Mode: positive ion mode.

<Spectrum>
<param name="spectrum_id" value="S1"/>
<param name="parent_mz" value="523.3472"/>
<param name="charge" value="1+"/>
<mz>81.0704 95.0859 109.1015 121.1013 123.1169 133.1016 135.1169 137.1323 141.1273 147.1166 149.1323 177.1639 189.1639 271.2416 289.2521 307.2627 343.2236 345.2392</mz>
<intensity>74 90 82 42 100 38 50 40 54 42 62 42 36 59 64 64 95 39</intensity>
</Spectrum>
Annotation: Small ions: 149.1323 C11H17+, 147.1166 C11H15+, 141.1273 C9H17O+, 137.1323 C10H17+, 135.1169 C10H15+, 133.1016 C10H13+, 123.1169 C9H15+, 121.1013 C9H13+, 109.1015 C8H13+, 95.0859 C7H11+, 81.0704 C6H9+. Elutes at 5.3 min.

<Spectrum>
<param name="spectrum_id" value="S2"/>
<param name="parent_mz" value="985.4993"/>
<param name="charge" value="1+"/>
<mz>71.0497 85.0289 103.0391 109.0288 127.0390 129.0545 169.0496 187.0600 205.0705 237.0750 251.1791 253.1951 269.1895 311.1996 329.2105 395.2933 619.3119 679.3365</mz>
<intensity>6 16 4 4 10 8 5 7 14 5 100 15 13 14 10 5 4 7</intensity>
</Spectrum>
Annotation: C49H77O20+; most likely C49H76O20 as [M+H]+. No structure assigned. Confidence 0.86. Elutes at 5.3 min.
Assigned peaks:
- 71.0497 C4H7O+
- 85.0289 C4H5O2+
- 103.0391 C4H7O3+
- 109.0288 C6H5O2+
- 127.0390 C6H7O3+
- 129.0545 C6H9O3+
- 169.0496 C8H9O4+
- 187.0600 C8H11O5+
- 205.0705 C8H13O6+
- 237.0750 C12H13O5+
- 251.1791 C19H23+
- 253.1951 C19H25+
- 269.1895 C19H25O+
- 311.1996 C21H27O2+
- 329.2105 C21H29O3+
- 395.2933 C27H39O2+
- 619.3119 C33H47O11+
- 679.3365 C28H55O18+

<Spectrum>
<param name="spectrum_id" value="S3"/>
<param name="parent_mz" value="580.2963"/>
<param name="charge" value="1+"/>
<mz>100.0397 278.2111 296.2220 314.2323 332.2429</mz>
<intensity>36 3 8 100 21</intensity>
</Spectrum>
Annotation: Tentative composition C26H46NO13+. Confidence 0.51. Elutes at 5.3 min.
Assigned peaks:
- 296.2220 C17H30NO3+
- 314.2323 C17H32NO4+
- 332.2429 C17H34NO5+

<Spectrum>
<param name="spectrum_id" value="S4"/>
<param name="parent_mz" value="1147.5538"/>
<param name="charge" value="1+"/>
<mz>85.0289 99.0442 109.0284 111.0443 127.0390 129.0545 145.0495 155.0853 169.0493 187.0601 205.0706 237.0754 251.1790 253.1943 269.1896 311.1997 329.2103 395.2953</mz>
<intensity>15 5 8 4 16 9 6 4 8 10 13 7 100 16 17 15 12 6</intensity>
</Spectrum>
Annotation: Tentative composition C53H88NaO25+. This ion alone may not settle the call. Confidence 0.72. Elutes at 5.3 min.
Assigned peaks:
- 85.0289 C4H5O2+
- 99.0442 C5H7O2+
- 109.0284 C6H5O2+
- 111.0443 C6H7O2+
- 127.0390 C6H7O3+
- 129.0545 C6H9O3+
- 145.0495 C6H9O4+
- 155.0853 C12H11+
- 169.0493 C8H9O4+
- 187.0601 C8H11O5+
- 205.0706 C8H13O6+
- 237.0754 C12H13O5+
- 251.1790 C19H23+
- 253.1943 C19H25+
- 269.1896 C19H25O+
- 311.1997 C21H27O2+
- 329.2103 C21H29O3+
- 395.2953 C27H39O2+

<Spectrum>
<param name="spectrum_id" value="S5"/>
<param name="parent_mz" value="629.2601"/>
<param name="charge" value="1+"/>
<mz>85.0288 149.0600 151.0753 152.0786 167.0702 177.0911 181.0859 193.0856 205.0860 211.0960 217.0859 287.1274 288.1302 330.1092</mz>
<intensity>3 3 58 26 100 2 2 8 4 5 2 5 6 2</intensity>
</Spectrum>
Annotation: Tentative composition C33H41O12+. Confidence 0.70. Elutes at 5.4 min.
Assigned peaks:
- 151.0753 C9H11O2+
- 167.0702 C9H11O3+
- 193.0856 C11H13O3+
- 211.0960 C11H15O4+
- 287.1274 C17H19O4+

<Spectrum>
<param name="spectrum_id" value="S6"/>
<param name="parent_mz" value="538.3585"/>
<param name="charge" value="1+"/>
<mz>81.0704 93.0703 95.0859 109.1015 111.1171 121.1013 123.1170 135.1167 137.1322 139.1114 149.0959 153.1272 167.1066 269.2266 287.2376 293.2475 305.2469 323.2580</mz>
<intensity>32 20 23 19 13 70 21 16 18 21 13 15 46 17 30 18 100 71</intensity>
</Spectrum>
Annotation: Small ions: 153.1272 C10H17O+, 149.0959 C10H13O+, 139.1114 C9H15O+, 137.1322 C10H17+, 135.1167 C10H15+, 123.1170 C9H15+, 121.1013 C9H13+, 111.1171 C8H15+, 109.1015 C8H13+, 95.0859 C7H11+, 93.0703 C7H9+, 81.0704 C6H9+. Elutes at 5.4 min.

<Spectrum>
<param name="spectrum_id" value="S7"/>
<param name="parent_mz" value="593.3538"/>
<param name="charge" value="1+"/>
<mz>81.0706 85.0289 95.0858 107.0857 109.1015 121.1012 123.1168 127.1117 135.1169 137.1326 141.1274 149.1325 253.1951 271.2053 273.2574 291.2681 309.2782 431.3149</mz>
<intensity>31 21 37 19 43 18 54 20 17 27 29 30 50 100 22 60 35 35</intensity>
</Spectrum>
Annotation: Tentative composition C29H53O12+. A better scan would help confirm this. Confidence 0.53. Elutes at 5.4 min.
Assigned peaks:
- 81.0706 C6H9+
- 85.0289 C4H5O2+
- 95.0858 C7H11+
- 107.0857 C8H11+
- 109.1015 C8H13+
- 121.1012 C9H13+
- 123.1168 C9H15+
- 127.1117 C8H15O+
- 135.1169 C10H15+
- 137.1326 C10H17+
- 141.1274 C9H17O+
- 149.1325 C11H17+
- 253.1951 C19H25+
- 271.2053 C19H27O+
- 273.2574 C20H33+
- 291.2681 C20H35O+
- 309.2782 C20H37O2+
- 431.3149 C27H43O4+ loss of C2H10O8

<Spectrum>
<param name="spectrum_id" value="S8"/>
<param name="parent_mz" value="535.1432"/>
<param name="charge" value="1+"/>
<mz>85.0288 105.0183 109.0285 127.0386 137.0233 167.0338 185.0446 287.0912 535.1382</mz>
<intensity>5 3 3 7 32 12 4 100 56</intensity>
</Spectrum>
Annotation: Tentative formulas, best first: C25H27O13+ (97% of fragment height). Top candidate: [M+H]+ of C25H26O13. If C25H27O13+: assigned ions: 287.0912 C16H15O5+, 167.0338 C8H7O4+, 137.0233 C7H5O3+, 127.0386 C6H7O3+, 85.0288 C4H5O2+. Elutes at 5.4 min.

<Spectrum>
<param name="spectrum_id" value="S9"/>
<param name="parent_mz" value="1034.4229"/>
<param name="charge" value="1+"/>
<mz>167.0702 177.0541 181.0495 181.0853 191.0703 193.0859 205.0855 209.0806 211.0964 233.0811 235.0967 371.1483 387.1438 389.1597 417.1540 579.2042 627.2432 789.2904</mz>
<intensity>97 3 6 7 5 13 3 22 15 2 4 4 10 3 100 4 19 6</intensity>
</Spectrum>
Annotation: Tentative composition C50H68NO22+. This ion alone may not settle the call. Confidence 0.69. Elutes at 5.4 min.
Assigned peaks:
- 167.0702 C9H11O3+
- 181.0495 C9H9O4+
- 181.0853 C10H13O3+
- 191.0703 C11H11O3+
- 193.0859 C11H13O3+
- 209.0806 C11H13O4+
- 211.0964 C11H15O4+
- 371.1483 C21H23O6+
- 387.1438 C21H23O7+
- 417.1540 C22H25O8+
- 627.2432 C33H39O12+

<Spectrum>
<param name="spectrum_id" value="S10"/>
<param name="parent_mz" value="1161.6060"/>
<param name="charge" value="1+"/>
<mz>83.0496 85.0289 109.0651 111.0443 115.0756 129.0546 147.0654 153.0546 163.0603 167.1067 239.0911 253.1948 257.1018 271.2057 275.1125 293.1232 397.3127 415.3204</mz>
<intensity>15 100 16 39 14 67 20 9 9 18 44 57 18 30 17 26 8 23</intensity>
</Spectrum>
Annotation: [M+H]+ of C57H92O24; a weak lead is CC1CCC2(OC1)OC1CC3C4CC=C5CC(OC6OC(CO)C(OC7OC(C)C(OC8OC(C)C(OC9OC(C)C(OC%10OC(C)C(O)C(O)C%10O)C(O)C9O)C(O)C8O)C(O)C7O)C(O)C6O)CCC5(C)C4CCC3(C)C1C2C or something close to it. Confidence 0.51. Elutes at 5.4 min.
Assigned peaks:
- 83.0496 C5H7O+
- 85.0289 C4H5O2+
- 109.0651 C7H9O+
- 111.0443 C6H7O2+
- 115.0756 C6H11O2+
- 129.0546 C6H9O3+
- 147.0654 C6H11O4+
- 153.0546 C8H9O3+
- 163.0603 C6H11O5+
- 167.1067 C10H15O2+
- 239.0911 C12H15O5+
- 253.1948 C19H25+
- 257.1018 C12H17O6+
- 271.2057 C19H27O+
- 275.1125 C12H19O7+
- 293.1232 C12H21O8+
- 415.3204 C27H43O3+

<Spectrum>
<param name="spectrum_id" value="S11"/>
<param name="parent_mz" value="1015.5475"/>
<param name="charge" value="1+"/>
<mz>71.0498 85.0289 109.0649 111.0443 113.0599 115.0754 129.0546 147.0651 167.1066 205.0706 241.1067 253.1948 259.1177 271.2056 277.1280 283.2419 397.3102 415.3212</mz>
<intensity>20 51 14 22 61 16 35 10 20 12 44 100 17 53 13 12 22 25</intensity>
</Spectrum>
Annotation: [M+H]+ of C51H82O20; a weak lead is CC1CCC2(OC1)OC1CC3C4CC=C5CC(OC6OC(CO)C(OC7OC(C)C(O)C(O)C7OC7OC(C)C(O)C(O)C7O)C(OC7OC(C)C(O)C(O)C7O)C6O)CCC5(C)C4CCC3(C)C1C2C or something close to it. Confidence 0.51. Elutes at 5.4 min.
Assigned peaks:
- 71.0498 C4H7O+
- 85.0289 C4H5O2+
- 109.0649 C7H9O+
- 111.0443 C6H7O2+
- 113.0599 C6H9O2+
- 115.0754 C6H11O2+
- 129.0546 C6H9O3+
- 147.0651 C6H11O4+
- 167.1066 C10H15O2+
- 205.0706 C8H13O6+
- 241.1067 C12H17O5+
- 253.1948 C19H25+
- 259.1177 C12H19O6+
- 271.2056 C19H27O+
- 277.1280 C12H21O7+
- 283.2419 C21H31+
- 397.3102 C27H41O2+
- 415.3212 C27H43O3+

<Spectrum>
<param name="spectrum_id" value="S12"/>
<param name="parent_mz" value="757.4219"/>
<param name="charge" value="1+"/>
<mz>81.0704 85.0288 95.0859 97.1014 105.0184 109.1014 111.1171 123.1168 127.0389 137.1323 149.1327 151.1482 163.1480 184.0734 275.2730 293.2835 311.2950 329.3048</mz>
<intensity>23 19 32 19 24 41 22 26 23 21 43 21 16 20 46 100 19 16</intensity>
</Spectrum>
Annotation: Tentative formulas, best first: C35H65O17+ (100% of fragment height); C46H62O7P+ (100% of fragment height). Top candidate: [M+H]+ of C35H64O17. If C35H65O17+: peaks explained: 329.3048 C20H41O3+, 311.2950 C20H39O2+, 293.2835 C20H37O+, 275.2730 C20H35+, 163.1480 C12H19+, 151.1482 C11H19+, 149.1327 C11H17+, 137.1323 C10H17+, 127.0389 C6H7O3+, 123.1168 C9H15+, 111.1171 C8H15+, 109.1014 C8H13+, 105.0184 C3H5O4+, 97.1014 C7H13+, 95.0859 C7H11+, 85.0288 C4H5O2+, 81.0704 C6H9+. Elutes at 5.4 min.

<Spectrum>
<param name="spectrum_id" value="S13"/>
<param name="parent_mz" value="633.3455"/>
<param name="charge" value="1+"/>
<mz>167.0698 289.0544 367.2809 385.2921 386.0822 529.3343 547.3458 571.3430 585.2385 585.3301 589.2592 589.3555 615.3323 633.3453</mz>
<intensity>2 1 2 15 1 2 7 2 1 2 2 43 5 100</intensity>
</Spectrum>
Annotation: Tentative composition C29H54NaO13+. This ion alone may not settle the call. Confidence 0.70. Elutes at 5.4 min.
Assigned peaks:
- 167.0698 C9H11O3+
- 367.2809 C20H40NaO4+
- 385.2921 C20H42NaO5+
- 529.3343 C26H50NaO9+ loss of C3H4O4
- 547.3458 C26H52NaO10+ loss of C3H2O3
- 571.3430 C28H52NaO10+ loss of CH2O3
- 589.3555 C28H54NaO11+ loss of CO2
- 633.3453 precursor

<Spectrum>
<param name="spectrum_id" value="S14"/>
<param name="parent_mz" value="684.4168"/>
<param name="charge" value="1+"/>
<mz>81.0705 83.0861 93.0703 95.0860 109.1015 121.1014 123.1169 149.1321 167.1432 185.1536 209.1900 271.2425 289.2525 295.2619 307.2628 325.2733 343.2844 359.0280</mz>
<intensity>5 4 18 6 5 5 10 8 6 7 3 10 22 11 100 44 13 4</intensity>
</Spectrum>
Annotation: Tentative composition C32H62NO14+. Confidence 0.59. Elutes at 5.4 min.
Assigned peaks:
- 81.0705 C6H9+
- 83.0861 C6H11+
- 93.0703 C7H9+
- 95.0860 C7H11+
- 109.1015 C8H13+
- 121.1014 C9H13+
- 123.1169 C9H15+
- 149.1321 C11H17+
- 167.1432 C11H19O+
- 185.1536 C11H21O2+
- 271.2425 C20H31+
- 289.2525 C20H33O+
- 295.2619 C19H35O2+
- 307.2628 C20H35O2+
- 325.2733 C20H37O3+
- 343.2844 C20H39O4+

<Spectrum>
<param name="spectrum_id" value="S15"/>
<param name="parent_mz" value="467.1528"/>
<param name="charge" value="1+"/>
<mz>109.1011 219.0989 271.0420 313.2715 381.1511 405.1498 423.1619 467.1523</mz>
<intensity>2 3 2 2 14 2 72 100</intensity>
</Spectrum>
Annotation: C20H28NaO11+; most likely C20H28O11 as [M+Na]+. No structure assigned. Confidence 0.72. Elutes at 5.5 min.
Assigned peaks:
- 219.0989 C11H16NaO3+
- 381.1511 C17H26NaO8+ loss of C3H2O3
- 423.1619 C19H28NaO9+ loss of CO2
- 467.1523 precursor

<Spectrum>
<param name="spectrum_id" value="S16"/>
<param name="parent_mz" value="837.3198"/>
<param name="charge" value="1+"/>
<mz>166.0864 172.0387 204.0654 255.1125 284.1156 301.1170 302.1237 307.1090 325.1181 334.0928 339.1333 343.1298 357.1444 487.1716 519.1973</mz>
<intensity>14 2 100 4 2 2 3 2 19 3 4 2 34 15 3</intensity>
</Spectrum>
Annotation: C41H49N4O15+; most likely C41H48N4O15 as [M+H]+. No structure assigned. Confidence 0.74. Elutes at 5.5 min.
Assigned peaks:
- 166.0864 C9H12NO2+
- 204.0654 C11H10NO3+
- 325.1181 C18H17N2O4+
- 357.1444 C19H21N2O5+
- 487.1716 C24H27N2O9+

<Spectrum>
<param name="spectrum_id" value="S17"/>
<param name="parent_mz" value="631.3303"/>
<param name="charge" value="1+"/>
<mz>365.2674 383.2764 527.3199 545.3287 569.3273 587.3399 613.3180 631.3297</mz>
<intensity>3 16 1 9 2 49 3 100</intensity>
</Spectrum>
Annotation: C29H52NaO13+; most likely C29H52O13 as [M+Na]+. No structure assigned. Confidence 0.83. Elutes at 5.5 min.
Assigned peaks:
- 383.2764 C20H40NaO5+
- 545.3287 C26H50NaO10+ loss of C3H2O3
- 569.3273 C28H50NaO10+ loss of CH2O3
- 587.3399 C28H52NaO11+ loss of CO2
- 613.3180 C29H50NaO12+ loss of H2O
- 631.3297 precursor

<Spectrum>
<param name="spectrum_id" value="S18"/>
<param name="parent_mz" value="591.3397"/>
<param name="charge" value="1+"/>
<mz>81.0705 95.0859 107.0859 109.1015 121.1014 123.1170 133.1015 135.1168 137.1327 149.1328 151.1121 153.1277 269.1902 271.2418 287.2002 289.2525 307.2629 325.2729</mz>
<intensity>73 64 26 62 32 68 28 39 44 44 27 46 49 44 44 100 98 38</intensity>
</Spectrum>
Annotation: Small ions: 153.1277 C10H17O+, 151.1121 C10H15O+, 149.1328 C11H17+, 137.1327 C10H17+, 135.1168 C10H15+, 133.1015 C10H13+, 123.1170 C9H15+, 121.1014 C9H13+, 109.1015 C8H13+, 107.0859 C8H11+, 95.0859 C7H11+, 81.0705 C6H9+. Elutes at 5.5 min.

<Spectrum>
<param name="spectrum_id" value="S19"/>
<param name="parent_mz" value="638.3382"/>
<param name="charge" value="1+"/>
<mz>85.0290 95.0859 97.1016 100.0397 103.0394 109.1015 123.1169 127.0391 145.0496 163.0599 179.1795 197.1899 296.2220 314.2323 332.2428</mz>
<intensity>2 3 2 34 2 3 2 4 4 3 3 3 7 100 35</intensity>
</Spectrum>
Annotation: Tentative composition C29H52NO14+. Confidence 0.68. Elutes at 5.5 min.
Assigned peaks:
- 100.0397 C4H6NO2+
- 145.0496 C6H9O4+
- 296.2220 C17H30NO3+
- 314.2323 C17H32NO4+
- 332.2428 C17H34NO5+

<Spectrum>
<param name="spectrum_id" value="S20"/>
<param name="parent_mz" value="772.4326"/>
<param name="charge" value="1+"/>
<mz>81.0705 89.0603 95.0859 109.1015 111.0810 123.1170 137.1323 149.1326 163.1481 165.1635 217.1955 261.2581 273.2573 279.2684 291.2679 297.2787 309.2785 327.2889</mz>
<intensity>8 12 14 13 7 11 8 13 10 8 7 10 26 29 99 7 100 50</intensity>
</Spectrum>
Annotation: Small ions: 165.1635 C12H21+, 163.1481 C12H19+, 149.1326 C11H17+, 137.1323 C10H17+, 123.1170 C9H15+, 111.0810 C7H11O+, 109.1015 C8H13+, 95.0859 C7H11+, 89.0603 C4H9O2+, 81.0705 C6H9+. Elutes at 5.5 min.

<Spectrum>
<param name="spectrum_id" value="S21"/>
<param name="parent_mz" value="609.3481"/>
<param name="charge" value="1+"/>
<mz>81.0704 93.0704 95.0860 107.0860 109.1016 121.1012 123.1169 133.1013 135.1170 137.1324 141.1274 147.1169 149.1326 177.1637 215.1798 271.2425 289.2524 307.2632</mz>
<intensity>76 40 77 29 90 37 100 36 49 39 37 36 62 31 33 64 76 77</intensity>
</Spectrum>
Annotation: C29H53O13+; most likely C29H52O13 as [M+H]+. No structure assigned. Confidence 0.89. Elutes at 5.5 min.
Assigned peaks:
- 81.0704 C6H9+
- 93.0704 C7H9+
- 95.0860 C7H11+
- 107.0860 C8H11+
- 109.1016 C8H13+
- 121.1012 C9H13+
- 123.1169 C9H15+
- 133.1013 C10H13+
- 135.1170 C10H15+
- 137.1324 C10H17+
- 141.1274 C9H17O+
- 147.1169 C11H15+
- 149.1326 C11H17+
- 177.1637 C13H21+
- 215.1798 C16H23+
- 271.2425 C20H31+
- 289.2524 C20H33O+
- 307.2632 C20H35O2+

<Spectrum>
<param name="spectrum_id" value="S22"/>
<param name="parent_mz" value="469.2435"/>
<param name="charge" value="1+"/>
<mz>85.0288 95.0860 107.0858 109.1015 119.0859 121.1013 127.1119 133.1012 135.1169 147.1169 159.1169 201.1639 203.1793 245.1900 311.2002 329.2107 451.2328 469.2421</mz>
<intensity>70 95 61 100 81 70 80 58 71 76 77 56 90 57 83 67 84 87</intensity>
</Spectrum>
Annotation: Tentative composition C24H37O9+. Confidence 0.86. Elutes at 5.5 min.
Assigned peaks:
- 85.0288 C4H5O2+
- 95.0860 C7H11+
- 107.0858 C8H11+
- 109.1015 C8H13+
- 119.0859 C9H11+
- 121.1013 C9H13+
- 127.1119 C8H15O+
- 133.1012 C10H13+
- 135.1169 C10H15+
- 147.1169 C11H15+
- 159.1169 C12H15+
- 201.1639 C15H21+
- 203.1793 C15H23+
- 245.1900 C17H25O+
- 311.2002 C21H27O2+ loss of C3H10O7
- 329.2107 C21H29O3+ loss of C3H8O6
- 451.2328 C24H35O8+ loss of H2O
- 469.2421 precursor

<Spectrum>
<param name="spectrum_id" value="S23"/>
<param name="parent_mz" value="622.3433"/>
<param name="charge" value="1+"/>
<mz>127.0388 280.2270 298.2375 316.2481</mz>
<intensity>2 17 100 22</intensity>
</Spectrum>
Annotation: Tentative composition C29H52NO13+. Confidence 0.74. Elutes at 5.5 min.
Assigned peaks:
- 280.2270 C17H30NO2+
- 298.2375 C17H32NO3+
- 316.2481 C17H34NO4+

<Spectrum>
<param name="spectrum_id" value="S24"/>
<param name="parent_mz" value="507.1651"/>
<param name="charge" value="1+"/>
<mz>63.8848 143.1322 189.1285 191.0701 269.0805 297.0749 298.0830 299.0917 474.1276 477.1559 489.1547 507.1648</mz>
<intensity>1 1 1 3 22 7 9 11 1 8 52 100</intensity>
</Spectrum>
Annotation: Tentative formulas, best first: C28H27O9+ (84% of fragment height); C29H23N4O5+ (84% of fragment height). If C28H27O9+: main product ions: 489.1547 C28H25O8+, 477.1559 C27H25O8+, 299.0917 C17H15O5+, 297.0749 C17H13O5+, 269.0805 C16H13O4+, 191.0701 C11H11O3+. Mass differences fit H2O to 489.1547, CH2O to 477.1559. Elutes at 5.5 min.

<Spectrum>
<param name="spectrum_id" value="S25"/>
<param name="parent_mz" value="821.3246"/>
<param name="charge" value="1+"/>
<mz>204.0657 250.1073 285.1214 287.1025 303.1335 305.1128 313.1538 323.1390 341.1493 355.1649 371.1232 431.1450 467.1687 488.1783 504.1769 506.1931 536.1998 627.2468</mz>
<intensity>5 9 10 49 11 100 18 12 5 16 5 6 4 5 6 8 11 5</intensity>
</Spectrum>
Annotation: C41H49N4O14+; most likely C41H48N4O14 as [M+H]+. No structure assigned. Likely class: Tetrapyrroles and derivatives. A better scan would help confirm this. Confidence 0.88. Elutes at 5.5 min.
Assigned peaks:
- 204.0657 C11H10NO3+
- 250.1073 C13H16NO4+
- 285.1214 C13H19NO6+•
- 287.1025 C15H15N2O4+
- 303.1335 C16H19N2O4+
- 305.1128 C15H17N2O5+
- 313.1538 C18H21N2O3+
- 323.1390 C19H19N2O3+
- 341.1493 C19H21N2O4+
- 355.1649 C20H23N2O4+
- 371.1232 C19H19N2O6+
- 431.1450 C21H23N2O8+
- 504.1769 C27H26N3O7+
- 506.1931 C27H28N3O7+
- 536.1998 C25H32N2O11+•
Possible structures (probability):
- COC(=O)C1C(=O)c2c([nH]c(Cc3[nH]c(C=O)c(C)c3CCOC3OC(CO)C(O)C(O)C3O)c2C)C1c1[nH]c(C=C2NC(=O)C(C3CO3)=C2C)c(C)c1CCC(=O)O as [M+H]+ (in silico), p=8%
- Ep-PxB-2, COC(=O)C1C(=O)c2c([nH]c(Cc3[nH]c(C=O)c(C)c3CCOC3OC(CO)C(O)C(O)C3O)c2C)C1c1[nH]c(C=C2NC(=O)C(C(O)CO)=C2C)c(C)c1CCC(=O)O as [M+H-H2O]+, p=3%
- not listed, p=89%

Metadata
Source: Arisaema triphyllum
Acquired on: Orbitrap Fusion
Setting: botanical garden, adult live plants
Material: leaf
Study: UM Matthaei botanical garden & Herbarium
